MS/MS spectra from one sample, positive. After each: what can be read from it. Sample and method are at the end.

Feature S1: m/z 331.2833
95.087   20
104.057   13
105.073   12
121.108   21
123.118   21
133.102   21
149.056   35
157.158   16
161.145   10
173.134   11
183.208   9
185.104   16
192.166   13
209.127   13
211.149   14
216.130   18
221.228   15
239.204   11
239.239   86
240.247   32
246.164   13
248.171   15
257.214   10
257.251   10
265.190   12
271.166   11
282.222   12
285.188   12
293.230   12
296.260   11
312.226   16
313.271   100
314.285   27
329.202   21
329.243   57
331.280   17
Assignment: Tentatively the lipid MG 16:0 (C19H38O4, [M+H]+). RT = 7.2 min

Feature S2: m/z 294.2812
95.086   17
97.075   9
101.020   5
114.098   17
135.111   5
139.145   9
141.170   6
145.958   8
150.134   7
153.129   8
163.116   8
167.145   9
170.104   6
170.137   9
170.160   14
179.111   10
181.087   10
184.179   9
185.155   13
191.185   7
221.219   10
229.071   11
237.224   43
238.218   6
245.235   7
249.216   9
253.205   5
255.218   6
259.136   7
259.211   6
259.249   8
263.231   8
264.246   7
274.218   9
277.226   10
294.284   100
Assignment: Mass differences fit C4H8 to 238.218. Low-mass fragments fit 167.145 C11H19O+, 153.129 C10H17O+, 95.086 C7H11+. RT = 7.2 min

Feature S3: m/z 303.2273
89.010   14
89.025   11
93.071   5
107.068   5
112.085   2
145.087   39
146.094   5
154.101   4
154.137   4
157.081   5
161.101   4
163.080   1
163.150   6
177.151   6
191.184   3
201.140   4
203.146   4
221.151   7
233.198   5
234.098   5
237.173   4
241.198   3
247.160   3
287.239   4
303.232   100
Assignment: The ion is C18H32NaO2+. Another ion of the same compound would help confirm this. RT = 7.3 min

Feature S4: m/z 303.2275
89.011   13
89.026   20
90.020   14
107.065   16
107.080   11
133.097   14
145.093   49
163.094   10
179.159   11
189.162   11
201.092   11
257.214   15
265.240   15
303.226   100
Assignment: The ion is C18H32NaO2+. Another ion of the same compound would help confirm this. Much of the strong signal is not assigned to this ion. RT = 7.4 min

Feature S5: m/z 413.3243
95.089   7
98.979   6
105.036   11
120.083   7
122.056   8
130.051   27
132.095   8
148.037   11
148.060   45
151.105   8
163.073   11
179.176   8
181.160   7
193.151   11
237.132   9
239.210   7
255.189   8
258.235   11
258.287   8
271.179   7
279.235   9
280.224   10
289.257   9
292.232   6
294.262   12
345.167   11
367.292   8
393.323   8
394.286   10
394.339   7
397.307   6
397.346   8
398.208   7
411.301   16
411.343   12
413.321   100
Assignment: Best ion formula, uncertain: C22H46NaO5+. Another ion of the same compound would help confirm this. RT = 7.4 min

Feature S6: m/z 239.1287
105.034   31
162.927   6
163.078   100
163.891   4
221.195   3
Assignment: The ion is C13H19O4+. A better scan would help confirm this. Much of the strong signal is not assigned to this ion. RT = 7.4 min

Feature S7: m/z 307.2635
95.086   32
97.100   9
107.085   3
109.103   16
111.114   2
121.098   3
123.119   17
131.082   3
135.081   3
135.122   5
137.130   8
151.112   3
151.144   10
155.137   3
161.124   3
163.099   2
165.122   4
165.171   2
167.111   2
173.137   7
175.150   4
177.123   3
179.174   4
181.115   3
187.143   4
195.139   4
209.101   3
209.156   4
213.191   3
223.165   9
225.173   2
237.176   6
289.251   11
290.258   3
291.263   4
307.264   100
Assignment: The ion is C20H35O2+. RT = 7.5 min

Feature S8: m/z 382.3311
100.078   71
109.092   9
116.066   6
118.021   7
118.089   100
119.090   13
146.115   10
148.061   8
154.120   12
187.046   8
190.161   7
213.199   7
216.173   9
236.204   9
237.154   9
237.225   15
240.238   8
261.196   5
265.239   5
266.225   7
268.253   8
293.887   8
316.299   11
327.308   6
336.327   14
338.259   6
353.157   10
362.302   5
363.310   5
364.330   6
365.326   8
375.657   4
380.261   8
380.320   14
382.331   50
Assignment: Best ion formula, uncertain: C23H44NO3+. Much of the strong signal is not assigned to this ion. RT = 7.5 min

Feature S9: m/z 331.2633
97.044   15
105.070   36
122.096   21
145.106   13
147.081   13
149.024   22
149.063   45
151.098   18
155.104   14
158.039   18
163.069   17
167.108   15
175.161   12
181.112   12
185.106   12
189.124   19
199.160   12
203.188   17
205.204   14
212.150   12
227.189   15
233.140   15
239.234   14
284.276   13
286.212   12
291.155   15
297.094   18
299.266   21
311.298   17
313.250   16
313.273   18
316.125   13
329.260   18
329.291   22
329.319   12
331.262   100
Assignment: Best ion formula, uncertain: C22H35O2+. A better scan would help confirm this. Much of the strong signal is not assigned to this ion. RT = 7.5 min

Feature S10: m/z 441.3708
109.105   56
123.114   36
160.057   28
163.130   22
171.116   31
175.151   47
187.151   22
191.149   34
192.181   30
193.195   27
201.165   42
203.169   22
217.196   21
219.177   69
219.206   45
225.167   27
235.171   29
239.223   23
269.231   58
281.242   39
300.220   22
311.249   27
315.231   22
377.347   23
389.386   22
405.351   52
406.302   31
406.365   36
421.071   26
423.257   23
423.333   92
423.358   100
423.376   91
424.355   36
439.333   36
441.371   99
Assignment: Best ion formula, uncertain: C30H49O2+. Much of the strong signal is not assigned to this ion. RT = 7.6 min

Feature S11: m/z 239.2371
81.069   34 (C6H9+)
81.087   9
83.084   11 (C6H11+)
85.099   28
95.056   5
95.086   100 (C7H11+)
96.089   8
97.105   29
98.109   6
99.111   12
105.034   5
109.102   65 (C8H13+)
110.110   11
111.118   9 (C8H15+)
113.124   15
114.137   6
117.088   12
123.120   35
125.133   9 (C9H17+)
137.132   8 (C10H17+)
141.143   7
151.148   6 (C11H19+ loss of C5H12O)
163.075   88
164.048   6
164.082   5
165.163   11 (C12H21+ loss of C4H10O)
175.057   6
179.154   4
221.117   6
221.224   12
222.195   5
239.239   42 (precursor)
Assignment: The ion is C16H31O+. A better scan would help confirm this. Confidence 0.98. RT = 7.6 min

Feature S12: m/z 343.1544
76.075   9
97.098   9
104.104   5
105.033   21 (C7H5O+)
163.075   100 (C10H11O2+)
164.082   9
179.187   5
246.239   5
247.201   5
265.243   4
277.217   5
321.064   4
323.242   3
324.142   4
324.331   9
325.182   6
325.290   3
326.080   3
341.227   5
Assignment: [M+H]+ of C20H22O5; best candidate, uncertain: Di(propylene glycol) dibenzoate, CC(COCC(C)OC(=O)c1ccccc1)OC(=O)c1ccccc1. A better scan would help confirm this. Confidence 0.59. RT = 7.6 min.
Structure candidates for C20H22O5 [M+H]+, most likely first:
  Di(propylene glycol) dibenzoate, CC(COCC(C)OC(=O)c1ccccc1)OC(=O)c1ccccc1: 59%
  2-(2-benzoyloxypropoxy)propyl benzoate, CC(COC(=O)c1ccccc1)OCC(C)OC(=O)c1ccccc1: 8%
  3-(3-benzoyloxypropoxy)propyl benzoate, O=C(OCCCOCCCOC(=O)c1ccccc1)c1ccccc1: 5%
  something else: 28%

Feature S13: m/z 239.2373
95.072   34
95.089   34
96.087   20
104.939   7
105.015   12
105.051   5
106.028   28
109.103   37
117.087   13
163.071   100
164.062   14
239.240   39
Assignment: The ion is C16H31O+. A better scan would help confirm this. Much of the strong signal is not assigned to this ion. RT = 7.6 min

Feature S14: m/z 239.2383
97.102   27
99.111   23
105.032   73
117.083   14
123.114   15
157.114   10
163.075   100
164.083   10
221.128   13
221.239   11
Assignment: Best ion formula, uncertain: C16H31O+. A better scan would help confirm this. Much of the strong signal is not assigned to this ion. RT = 7.7 min

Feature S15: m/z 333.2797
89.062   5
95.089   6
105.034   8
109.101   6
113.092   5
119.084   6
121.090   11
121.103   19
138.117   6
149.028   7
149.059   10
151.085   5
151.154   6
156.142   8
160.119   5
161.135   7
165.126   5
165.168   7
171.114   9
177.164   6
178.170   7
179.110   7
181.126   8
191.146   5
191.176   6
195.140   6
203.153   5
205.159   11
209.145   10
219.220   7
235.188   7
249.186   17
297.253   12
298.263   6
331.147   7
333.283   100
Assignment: Best ion formula, uncertain: C22H37O2+. A better scan would help confirm this. RT = 7.7 min

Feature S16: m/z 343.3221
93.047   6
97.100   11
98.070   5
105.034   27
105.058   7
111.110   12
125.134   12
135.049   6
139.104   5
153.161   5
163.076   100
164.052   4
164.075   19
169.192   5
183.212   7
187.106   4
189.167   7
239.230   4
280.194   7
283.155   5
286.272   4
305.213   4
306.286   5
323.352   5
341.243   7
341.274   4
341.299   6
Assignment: Best ion formula, uncertain: C21H43O3+. A better scan would help confirm this. RT = 7.7 min

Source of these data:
Source: Homo sapiens
Mass spectrometer: maXis
Preparation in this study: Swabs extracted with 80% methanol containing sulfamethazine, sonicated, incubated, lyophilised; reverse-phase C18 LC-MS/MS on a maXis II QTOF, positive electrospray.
Sample metadata: material: skin swab; treatment: decomposition of donor body outdoors; clinical group: deceased; method: reverse phase C18, positive ESI, maXis II; extract: 80% methanol
Data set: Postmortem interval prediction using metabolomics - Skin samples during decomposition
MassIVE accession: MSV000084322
